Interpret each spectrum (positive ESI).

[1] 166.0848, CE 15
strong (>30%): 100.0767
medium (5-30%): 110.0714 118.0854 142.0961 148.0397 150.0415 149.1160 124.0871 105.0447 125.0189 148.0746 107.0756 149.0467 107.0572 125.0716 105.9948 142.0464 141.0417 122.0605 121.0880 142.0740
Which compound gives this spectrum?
C9H12NO2+; most likely C9H11NO2 as [M+H]+. No structure assigned. This scan alone may not settle the call. Retention 1.4 min.
Peaks:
  148.0746 = C9H10NO+
  122.0605 = C7H8NO+
  100.0767 = C5H10NO+

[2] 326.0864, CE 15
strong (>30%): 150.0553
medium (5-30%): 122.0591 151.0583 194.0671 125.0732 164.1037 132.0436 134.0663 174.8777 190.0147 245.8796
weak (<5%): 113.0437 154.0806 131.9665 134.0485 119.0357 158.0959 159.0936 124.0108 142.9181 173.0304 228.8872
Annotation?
Tentative composition C14H16NO8+. Retention 1.6 min.
Peaks:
  194.0671 = C6H12NO6+
  158.0959 = C11H12N+
  150.0553 = C8H8NO2+
  132.0436 = C8H6NO+
  122.0591 = C7H8NO+

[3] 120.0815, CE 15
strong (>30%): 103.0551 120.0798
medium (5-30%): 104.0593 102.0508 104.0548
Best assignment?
Tentative composition C8H10N+. This scan alone may not settle the call. Retention 1.6 min.
Peaks:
  120.0798 = C8H10N+ precursor
  103.0551 = C8H7+

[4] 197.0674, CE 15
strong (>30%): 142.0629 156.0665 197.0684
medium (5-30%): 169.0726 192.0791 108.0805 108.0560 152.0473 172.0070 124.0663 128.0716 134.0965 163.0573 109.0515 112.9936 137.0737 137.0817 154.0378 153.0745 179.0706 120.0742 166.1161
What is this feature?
Composition C7H9N4O3+; not identified further. This scan alone may not settle the call. Some main peaks are unassigned, so the spectrum may be mixed. Retention 1.7 min.

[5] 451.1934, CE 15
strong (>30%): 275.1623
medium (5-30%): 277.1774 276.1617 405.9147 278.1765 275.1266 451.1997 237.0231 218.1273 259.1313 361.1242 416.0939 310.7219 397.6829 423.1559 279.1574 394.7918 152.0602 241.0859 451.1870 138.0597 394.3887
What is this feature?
Tentative composition C21H32NaO9+. The call may need more than this one scan. Retention 3.2 min.
Peaks:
  361.1242 = C17H22NaO7+
  277.1774 = C15H26NaO3+
  275.1623 = C15H24NaO3+

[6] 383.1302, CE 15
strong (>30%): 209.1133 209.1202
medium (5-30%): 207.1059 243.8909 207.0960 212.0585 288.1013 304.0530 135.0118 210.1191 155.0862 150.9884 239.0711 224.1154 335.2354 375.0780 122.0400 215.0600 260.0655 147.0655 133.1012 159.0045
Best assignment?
By mass alone: 155.0862 C12H11+, 133.1012 C10H13+. Retention 3.3 min.

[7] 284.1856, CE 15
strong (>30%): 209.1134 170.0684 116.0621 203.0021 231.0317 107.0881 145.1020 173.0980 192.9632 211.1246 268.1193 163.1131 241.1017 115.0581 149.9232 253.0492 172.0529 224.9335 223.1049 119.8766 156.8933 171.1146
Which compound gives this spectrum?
Tentative composition C15H26NO4+. This scan alone may not settle the call. Some main peaks are unassigned, so the spectrum may be mixed. Retention 3.7 min.

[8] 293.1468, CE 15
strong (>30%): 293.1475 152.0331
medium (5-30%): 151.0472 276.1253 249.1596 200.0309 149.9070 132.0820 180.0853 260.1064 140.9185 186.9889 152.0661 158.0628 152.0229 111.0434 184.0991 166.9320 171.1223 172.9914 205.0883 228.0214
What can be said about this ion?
Tentative composition C13H22N2NaO4+. Retention 4.3 min.

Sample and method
Mass spectrometer: Waters SYNAPT G2-S
